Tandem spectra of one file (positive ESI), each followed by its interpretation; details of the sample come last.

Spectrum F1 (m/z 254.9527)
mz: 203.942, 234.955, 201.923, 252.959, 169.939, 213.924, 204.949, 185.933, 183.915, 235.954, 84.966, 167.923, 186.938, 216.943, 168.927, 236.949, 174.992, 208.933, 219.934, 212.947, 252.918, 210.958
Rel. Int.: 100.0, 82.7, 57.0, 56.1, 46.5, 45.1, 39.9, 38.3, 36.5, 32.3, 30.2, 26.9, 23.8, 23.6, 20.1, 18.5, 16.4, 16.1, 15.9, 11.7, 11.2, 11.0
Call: Reads as inorganic or metal-containing ion. Retention 595 s.

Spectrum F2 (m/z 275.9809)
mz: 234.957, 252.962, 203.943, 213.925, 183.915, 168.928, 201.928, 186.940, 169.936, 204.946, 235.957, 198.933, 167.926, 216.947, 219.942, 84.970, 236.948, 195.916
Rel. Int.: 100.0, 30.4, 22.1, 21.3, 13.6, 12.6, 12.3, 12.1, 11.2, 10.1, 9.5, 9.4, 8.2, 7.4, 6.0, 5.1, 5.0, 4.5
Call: Reads as inorganic or metal-containing ion. This scan alone may not settle the call. Retention 593 s.

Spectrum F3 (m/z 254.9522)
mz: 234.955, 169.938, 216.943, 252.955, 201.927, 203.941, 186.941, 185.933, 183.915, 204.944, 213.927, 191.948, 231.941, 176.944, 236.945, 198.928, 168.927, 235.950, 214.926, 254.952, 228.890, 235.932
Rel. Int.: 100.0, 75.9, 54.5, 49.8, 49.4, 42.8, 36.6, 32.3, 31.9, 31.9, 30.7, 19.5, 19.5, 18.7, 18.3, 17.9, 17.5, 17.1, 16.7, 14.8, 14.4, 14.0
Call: Reads as inorganic or metal-containing ion. This scan alone may not settle the call. Retention 593 s.

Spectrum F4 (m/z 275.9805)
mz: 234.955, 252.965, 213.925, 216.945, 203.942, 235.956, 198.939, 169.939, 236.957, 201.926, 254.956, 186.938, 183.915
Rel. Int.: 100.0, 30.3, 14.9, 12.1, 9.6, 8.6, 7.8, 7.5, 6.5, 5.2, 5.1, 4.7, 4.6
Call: Reads as inorganic or metal-containing ion. Retention 612 s.

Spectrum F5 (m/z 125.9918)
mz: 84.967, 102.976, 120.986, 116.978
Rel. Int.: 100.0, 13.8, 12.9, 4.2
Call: Reads as inorganic or metal-containing ion. Retention 602 s.

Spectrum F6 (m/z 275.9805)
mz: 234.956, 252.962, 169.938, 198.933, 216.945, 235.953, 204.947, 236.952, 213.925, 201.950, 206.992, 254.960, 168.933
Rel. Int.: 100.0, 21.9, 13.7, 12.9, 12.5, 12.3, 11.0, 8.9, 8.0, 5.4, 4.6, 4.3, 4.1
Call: Reads as inorganic or metal-containing ion. Retention 616 s.

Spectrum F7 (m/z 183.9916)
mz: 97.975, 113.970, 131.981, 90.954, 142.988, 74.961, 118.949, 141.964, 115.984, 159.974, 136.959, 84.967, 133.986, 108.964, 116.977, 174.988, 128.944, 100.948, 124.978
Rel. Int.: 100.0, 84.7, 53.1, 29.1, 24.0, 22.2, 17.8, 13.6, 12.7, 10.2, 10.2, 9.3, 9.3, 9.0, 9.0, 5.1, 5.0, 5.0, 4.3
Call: Reads as inorganic or metal-containing ion. Retention 612 s.

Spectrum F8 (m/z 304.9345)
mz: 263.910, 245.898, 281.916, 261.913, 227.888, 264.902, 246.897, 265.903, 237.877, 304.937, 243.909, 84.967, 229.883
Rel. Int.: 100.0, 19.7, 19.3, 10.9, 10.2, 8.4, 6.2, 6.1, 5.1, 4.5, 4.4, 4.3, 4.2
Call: Reads as inorganic or metal-containing ion. Retention 596 s.

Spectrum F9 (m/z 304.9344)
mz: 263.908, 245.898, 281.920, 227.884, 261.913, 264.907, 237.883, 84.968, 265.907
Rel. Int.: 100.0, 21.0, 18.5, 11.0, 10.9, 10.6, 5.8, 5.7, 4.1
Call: Reads as inorganic or metal-containing ion. Retention 595 s.

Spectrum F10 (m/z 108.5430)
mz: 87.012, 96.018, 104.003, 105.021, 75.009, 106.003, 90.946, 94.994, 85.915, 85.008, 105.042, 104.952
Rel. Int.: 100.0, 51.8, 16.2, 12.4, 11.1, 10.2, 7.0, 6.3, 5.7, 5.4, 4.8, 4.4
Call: No annotation. Retention 611 s.

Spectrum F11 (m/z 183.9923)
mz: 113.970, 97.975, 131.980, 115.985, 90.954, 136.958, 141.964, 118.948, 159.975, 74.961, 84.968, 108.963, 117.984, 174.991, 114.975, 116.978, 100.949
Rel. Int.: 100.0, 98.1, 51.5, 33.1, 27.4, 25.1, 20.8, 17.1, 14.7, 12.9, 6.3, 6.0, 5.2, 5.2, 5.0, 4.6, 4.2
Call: Reads as inorganic or metal-containing ion. Retention 595 s.

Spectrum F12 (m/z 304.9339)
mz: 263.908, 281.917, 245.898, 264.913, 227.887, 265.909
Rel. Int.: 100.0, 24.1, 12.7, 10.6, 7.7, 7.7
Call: Reads as inorganic or metal-containing ion. Retention 597 s.

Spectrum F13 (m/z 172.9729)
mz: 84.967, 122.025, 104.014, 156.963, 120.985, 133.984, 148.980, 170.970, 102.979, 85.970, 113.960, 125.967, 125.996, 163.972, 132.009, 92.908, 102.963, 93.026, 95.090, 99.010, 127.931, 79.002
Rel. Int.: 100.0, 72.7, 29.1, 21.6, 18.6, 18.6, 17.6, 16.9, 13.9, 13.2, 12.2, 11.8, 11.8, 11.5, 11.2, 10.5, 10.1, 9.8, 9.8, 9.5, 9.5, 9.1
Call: Reads as inorganic or metal-containing ion. This scan alone may not settle the call. Retention 614 s.

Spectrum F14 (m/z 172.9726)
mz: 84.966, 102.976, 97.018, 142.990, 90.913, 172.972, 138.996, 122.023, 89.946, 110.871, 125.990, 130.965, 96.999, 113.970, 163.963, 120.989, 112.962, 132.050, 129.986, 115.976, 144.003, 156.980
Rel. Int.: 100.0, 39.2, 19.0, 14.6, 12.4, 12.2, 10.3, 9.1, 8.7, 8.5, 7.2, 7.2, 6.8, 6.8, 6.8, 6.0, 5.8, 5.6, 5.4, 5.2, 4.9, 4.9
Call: Reads as inorganic or metal-containing ion. This scan alone may not settle the call. Retention 615 s.

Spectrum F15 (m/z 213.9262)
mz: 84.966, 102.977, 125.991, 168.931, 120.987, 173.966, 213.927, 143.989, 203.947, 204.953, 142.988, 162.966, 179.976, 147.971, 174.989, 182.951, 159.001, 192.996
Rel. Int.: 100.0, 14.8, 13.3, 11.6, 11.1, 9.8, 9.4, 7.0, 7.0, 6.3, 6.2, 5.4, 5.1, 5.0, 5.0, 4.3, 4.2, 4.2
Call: Reads as inorganic or metal-containing ion. This scan alone may not settle the call. Retention 595 s.

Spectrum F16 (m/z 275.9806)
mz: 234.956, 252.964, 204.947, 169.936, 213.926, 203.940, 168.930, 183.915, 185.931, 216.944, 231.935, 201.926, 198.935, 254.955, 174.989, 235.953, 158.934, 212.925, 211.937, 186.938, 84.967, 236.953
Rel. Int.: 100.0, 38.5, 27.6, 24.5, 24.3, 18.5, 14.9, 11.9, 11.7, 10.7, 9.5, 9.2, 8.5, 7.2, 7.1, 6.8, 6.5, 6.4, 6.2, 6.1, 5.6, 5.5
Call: Reads as inorganic or metal-containing ion. This scan alone may not settle the call. Retention 594 s.

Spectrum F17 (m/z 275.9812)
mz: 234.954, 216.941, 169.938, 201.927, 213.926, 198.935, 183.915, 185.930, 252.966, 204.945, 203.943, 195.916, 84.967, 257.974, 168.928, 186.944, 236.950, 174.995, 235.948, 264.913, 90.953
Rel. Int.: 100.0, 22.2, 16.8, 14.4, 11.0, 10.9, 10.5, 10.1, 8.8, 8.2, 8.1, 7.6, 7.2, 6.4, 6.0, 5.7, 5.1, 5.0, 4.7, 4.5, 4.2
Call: Reads as inorganic or metal-containing ion. This scan alone may not settle the call. Retention 610 s.

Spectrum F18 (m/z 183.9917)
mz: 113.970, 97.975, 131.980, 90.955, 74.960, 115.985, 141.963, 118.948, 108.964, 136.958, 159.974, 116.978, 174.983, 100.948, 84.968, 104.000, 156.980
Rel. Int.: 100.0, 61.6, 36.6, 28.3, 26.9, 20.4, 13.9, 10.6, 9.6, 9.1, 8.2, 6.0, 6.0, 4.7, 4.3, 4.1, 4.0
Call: Reads as inorganic or metal-containing ion. Retention 594 s.

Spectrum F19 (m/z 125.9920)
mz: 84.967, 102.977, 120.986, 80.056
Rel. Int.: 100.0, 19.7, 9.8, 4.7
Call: Reads as inorganic or metal-containing ion. Retention 601 s.

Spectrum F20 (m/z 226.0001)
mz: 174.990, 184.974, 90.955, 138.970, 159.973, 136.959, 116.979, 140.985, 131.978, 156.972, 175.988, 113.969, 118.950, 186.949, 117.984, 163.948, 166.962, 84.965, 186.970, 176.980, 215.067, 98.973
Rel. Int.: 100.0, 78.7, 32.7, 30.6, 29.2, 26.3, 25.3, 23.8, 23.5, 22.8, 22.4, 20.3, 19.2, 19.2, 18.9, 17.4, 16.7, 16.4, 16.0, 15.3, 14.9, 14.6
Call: Candidate ion formulas, none certain: C9H8NO2S2+ (score 0.16, explains 41%). Retention 613 s.

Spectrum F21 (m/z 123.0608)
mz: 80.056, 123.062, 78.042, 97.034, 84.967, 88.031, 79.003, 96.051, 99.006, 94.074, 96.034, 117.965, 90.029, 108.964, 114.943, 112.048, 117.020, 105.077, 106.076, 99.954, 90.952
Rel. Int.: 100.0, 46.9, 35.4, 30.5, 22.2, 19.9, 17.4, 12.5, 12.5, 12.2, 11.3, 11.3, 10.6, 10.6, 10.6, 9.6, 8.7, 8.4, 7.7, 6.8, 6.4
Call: Precursor loses HCN to 96.051, HNCO to 80.056. Retention 608 s.

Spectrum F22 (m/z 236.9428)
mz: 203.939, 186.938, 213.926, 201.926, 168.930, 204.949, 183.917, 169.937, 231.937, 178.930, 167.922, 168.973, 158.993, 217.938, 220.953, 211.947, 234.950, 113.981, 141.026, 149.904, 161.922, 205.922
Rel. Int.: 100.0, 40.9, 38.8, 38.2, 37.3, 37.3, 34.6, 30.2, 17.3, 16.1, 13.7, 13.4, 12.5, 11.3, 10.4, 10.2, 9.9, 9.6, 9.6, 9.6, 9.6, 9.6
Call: Reads as inorganic or metal-containing ion. This scan alone may not settle the call. Retention 610 s.

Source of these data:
Source: Mus musculus
Mass spectrometer: impact
Sample: extract: organic (dichloromethane:methanol 3:1); material: ear tissue, lesion-adjacent edge or matched edge; treatment: uninfected control; time: 8 weeks post-infection
Project: Leishmania major ear infection Apr 2017
Tags: cutaneous leishmaniasis, ear
Accession: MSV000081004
